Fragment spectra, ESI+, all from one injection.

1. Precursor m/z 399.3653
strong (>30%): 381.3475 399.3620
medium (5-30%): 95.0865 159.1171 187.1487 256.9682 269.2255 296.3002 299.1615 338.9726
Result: Composition C28H47O+; not identified further. A better scan would help confirm this. Retention 5.1 min.

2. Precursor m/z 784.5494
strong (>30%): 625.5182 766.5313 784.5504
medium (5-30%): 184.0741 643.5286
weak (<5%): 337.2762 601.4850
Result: Best ion formula, uncertain: C43H79NO9P+. (p = 0.87). Retention 5.0 min.
Assigned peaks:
- 784.5504: C43H79NO9P+ (precursor)
- 643.5286: C41H71O5+
- 601.4850: C38H65O5+
- 337.2762: C21H37O3+
- 184.0741: C5H15NO4P+

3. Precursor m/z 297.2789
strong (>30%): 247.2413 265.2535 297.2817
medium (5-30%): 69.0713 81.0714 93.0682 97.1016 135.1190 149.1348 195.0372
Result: Likely formula C19H36O2 ([M+H]+, ion C19H37O2+). Class: Fatty Acyls. (p = 0.74). Retention 4.9 min.
Assigned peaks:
- 297.2817: C19H37O2+ (precursor)
- 265.2535: C18H33O+ (CH4O lost)
- 247.2413: C18H31+ (CH6O2 lost)
- 97.1016: C7H13+
- 81.0714: C6H9+
- 69.0713: C5H9+

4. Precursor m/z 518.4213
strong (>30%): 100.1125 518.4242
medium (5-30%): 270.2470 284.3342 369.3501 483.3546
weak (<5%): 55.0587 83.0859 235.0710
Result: Low-mass fragments fit 100.1125 C6H14N+, 83.0859 C6H11+. Retention 4.9 min.

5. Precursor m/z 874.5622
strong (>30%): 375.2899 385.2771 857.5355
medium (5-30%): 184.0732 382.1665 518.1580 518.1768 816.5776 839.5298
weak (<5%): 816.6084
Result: Neutral losses: NH3 to 857.5355, H2O + NH3 to 839.5298. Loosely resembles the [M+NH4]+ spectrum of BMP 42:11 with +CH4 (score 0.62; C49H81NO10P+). Retention 5.1 min.

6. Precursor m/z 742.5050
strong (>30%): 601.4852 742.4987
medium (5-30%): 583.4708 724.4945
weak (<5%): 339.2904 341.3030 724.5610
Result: Best ion formula, uncertain: C40H73NO9P+. Retention 5.0 min.
Assigned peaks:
- 742.4987: C40H73NO9P+ (precursor)
- 724.4945: C40H71NO8P+ (H2O lost)
- 601.4852: C38H65O5+
- 339.2904: C21H39O3+

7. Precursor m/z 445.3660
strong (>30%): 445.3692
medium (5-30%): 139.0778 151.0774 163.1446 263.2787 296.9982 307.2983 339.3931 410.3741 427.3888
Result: Best ion formula, uncertain: C29H49O3+. A better scan would help confirm this. Retention 5.2 min.

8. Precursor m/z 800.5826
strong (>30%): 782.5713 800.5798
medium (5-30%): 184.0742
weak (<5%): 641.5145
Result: A weak lead: PC 36:3;O, C44H82NO9P, [M+H]+. (p = 0.59). Retention 5.2 min.
Assigned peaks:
- 800.5798: C44H83NO9P+ (precursor)
- 782.5713: C44H81NO8P+ (H2O lost)
- 184.0742: C5H15NO4P+

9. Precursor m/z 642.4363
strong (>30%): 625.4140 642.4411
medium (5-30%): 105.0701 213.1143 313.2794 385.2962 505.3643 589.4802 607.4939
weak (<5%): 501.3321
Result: Neutral losses: NH3 to 625.4140. Low-mass fragments fit 105.0701 C8H9+. Retention 5.0 min.

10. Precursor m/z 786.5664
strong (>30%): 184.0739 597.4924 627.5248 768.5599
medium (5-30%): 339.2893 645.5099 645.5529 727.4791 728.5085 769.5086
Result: Best ion formula, uncertain: C43H81NO9P+. (p = 0.72). Retention 5.1 min.
Assigned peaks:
- 768.5599: C43H79NO8P+ (H2O lost)
- 645.5099: C40H69O6+
- 339.2893: C21H39O3+
- 184.0739: C5H15NO4P+

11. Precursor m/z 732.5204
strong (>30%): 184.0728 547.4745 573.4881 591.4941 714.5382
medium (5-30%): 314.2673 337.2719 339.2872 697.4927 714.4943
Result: Best ion formula, uncertain: C39H75NO9P+. Class: Glycerophospholipids. A better scan would help confirm this. (p = 0.84). Retention 5.0 min.
Assigned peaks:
- 591.4941: C37H68O3P+
- 573.4881: C37H65O4+
- 547.4745: C35H63O4+
- 337.2719: C21H37O3+
- 314.2673: C18H36NO3+
- 184.0728: C5H15NO4P+

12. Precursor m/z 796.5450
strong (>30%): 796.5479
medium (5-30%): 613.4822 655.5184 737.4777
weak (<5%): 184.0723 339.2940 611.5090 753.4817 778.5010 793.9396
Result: Best ion formula, uncertain: C42H80NNaO9P+. Class: Glycerophospholipids. (p = 0.82). Retention 5.1 min.
Assigned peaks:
- 796.5479: C42H80NNaO9P+ (precursor)
- 737.4777: C39H71NaO9P+ (C3H9N lost)
- 611.5090: C40H67O4+

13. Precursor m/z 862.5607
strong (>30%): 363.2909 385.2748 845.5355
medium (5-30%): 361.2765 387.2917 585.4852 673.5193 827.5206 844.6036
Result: Best ion formula, uncertain: C48H81NO10P+. Retention 4.9 min.
Assigned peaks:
- 845.5355: C48H78O10P+ (NH3 lost)
- 827.5206: C48H76O9P+ (H2O + NH3 lost)
- 387.2917: C25H39O3+
- 363.2909: C23H39O3+
- 361.2765: C23H37O3+

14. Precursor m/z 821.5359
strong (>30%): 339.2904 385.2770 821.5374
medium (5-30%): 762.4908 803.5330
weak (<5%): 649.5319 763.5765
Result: Best ion formula, uncertain: C46H78O10P+. Retention 5.1 min.
Assigned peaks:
- 821.5374: C46H78O10P+ (precursor)
- 385.2770: C25H37O3+
- 339.2904: C21H39O3+

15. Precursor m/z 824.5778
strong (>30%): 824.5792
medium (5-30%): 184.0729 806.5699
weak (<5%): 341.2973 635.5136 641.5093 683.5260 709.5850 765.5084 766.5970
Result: Best ion formula, uncertain: C46H83NO9P+. (p = 0.59). Retention 5.1 min.
Assigned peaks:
- 824.5792: C46H83NO9P+ (precursor)
- 806.5699: C46H81NO8P+ (H2O lost)
- 765.5084: C43H74O9P+ (C3H9N lost)
- 184.0729: C5H15NO4P+

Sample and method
Species: Homo sapiens
Method: positive mode QTOF
Material: cultured liver cells
Strain: HepG2
Title: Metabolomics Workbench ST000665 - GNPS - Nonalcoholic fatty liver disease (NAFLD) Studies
